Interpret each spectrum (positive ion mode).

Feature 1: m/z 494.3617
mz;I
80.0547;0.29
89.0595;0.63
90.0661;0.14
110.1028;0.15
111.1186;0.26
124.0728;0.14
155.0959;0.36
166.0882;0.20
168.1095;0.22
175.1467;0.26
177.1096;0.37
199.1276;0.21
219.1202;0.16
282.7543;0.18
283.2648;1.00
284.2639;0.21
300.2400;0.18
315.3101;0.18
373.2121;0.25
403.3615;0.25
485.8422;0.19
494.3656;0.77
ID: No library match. No confident formula. By mass alone: 89.0595 C4H9O2+. Often a marker: 89.0595 (polyethylene glycol unit); isomers are possible. RT 7.6 min.

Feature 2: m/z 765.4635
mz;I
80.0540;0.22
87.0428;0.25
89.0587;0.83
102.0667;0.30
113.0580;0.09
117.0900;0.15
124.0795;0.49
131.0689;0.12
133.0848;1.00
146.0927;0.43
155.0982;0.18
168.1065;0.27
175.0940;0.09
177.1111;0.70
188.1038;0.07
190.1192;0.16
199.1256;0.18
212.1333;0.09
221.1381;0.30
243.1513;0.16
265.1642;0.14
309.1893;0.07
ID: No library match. No confident formula. By mass alone: 89.0587 C4H9O2+. Often a marker: 89.0587 (polyethylene glycol unit); isomers are possible. RT 4.8 min.

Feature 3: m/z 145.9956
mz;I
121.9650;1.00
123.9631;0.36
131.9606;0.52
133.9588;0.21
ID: Likely inorganic or metal-containing ion. RT 10.4 min.

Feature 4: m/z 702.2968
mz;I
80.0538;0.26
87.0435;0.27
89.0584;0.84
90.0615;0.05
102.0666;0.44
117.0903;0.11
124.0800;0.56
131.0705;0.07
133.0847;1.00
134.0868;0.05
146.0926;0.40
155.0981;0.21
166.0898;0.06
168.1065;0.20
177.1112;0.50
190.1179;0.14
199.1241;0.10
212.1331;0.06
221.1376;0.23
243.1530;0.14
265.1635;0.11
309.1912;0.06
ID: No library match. No confident formula. By mass alone: 131.0705 C6H11O3+, 87.0435 C4H7O2+. RT 4.9 min.

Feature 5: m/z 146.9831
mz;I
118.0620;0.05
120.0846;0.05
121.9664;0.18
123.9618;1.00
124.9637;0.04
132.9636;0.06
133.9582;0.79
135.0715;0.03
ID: Likely inorganic or metal-containing ion. RT 8.5 min.

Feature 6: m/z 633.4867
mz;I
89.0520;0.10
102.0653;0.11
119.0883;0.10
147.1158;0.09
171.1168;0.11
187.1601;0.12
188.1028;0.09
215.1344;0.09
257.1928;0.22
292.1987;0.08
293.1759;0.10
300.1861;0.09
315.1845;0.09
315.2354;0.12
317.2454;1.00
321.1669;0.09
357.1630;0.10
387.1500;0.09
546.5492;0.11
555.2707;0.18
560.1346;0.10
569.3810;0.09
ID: Possibly a dimer of the ion at 317.2454. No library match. No confident formula. By mass alone: 171.1168 C13H15+, 147.1158 C11H15+, 102.0653 C3H8N3O+. RT 5.2 min.

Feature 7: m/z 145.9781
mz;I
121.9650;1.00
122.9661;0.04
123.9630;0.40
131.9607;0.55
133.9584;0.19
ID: Likely inorganic or metal-containing ion. RT 10.3 min.

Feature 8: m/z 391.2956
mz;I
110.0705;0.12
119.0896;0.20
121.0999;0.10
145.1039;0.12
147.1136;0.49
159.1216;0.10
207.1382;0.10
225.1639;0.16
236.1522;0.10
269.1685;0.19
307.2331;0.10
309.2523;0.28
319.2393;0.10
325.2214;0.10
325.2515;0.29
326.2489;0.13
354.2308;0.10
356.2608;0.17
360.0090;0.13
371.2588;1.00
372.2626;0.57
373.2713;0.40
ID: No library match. No confident formula. By mass alone: 110.0705 C5H8N3+. RT 5.1 min.

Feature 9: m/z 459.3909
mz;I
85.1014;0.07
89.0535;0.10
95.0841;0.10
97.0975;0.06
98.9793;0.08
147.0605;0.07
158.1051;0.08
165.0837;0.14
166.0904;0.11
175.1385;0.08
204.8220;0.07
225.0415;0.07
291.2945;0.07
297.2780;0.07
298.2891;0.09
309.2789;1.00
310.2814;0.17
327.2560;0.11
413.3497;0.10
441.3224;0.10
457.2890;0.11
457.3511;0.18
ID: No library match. Ranked ion formulas (unconfirmed): C24H51N4O4+ (score 0.16, explains 34%). By mass alone: 85.1014 C6H13+. RT 7.7 min.

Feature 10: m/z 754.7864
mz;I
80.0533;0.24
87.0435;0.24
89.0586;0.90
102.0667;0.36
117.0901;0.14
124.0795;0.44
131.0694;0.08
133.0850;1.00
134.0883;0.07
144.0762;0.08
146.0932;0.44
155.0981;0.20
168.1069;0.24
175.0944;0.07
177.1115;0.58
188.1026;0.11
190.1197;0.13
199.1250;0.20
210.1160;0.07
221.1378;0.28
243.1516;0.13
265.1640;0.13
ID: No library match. No confident formula. By mass alone: 144.0762 C5H10N3O2+, 89.0586 C4H9O2+, 87.0435 C4H7O2+. Often a marker: 89.0586 (polyethylene glycol unit); isomers are possible. RT 4.8 min.

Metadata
Source: Homo sapiens
Mass spectrometer: maXis impact HD
This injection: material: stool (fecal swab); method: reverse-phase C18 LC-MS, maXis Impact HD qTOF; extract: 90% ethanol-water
Title: American Gut Phase 1 - Metabolomics
Keywords: human, stool, fecal, metabolome
